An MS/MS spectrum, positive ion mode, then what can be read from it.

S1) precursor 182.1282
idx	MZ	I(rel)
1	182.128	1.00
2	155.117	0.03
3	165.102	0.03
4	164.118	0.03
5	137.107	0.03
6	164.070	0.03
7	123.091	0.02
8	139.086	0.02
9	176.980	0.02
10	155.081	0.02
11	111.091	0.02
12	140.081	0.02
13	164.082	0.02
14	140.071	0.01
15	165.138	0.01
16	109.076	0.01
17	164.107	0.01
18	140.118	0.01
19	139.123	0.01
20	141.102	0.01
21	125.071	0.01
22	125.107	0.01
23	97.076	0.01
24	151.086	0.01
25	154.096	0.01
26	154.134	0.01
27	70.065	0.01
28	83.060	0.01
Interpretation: Neutral losses: NH3 to 165.102, H2O to 164.118, HCN to 155.117, CH3NO to 137.107. Ion formula probably C9H16N3O+. tR 0.5 min.
Candidates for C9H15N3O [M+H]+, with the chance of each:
Azepexole, CCN1CCc2nc(N)oc2CC1: 22%
other: 78%

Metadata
Source given for the study: environmental samples
Acquired on: LTQ Orbitrap Elite
Preparation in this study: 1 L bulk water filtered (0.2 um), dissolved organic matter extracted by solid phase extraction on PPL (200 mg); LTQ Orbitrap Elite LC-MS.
Extract: solid phase extraction, PPL 200 mg
Material: bulk seawater dissolved organic matter
Study: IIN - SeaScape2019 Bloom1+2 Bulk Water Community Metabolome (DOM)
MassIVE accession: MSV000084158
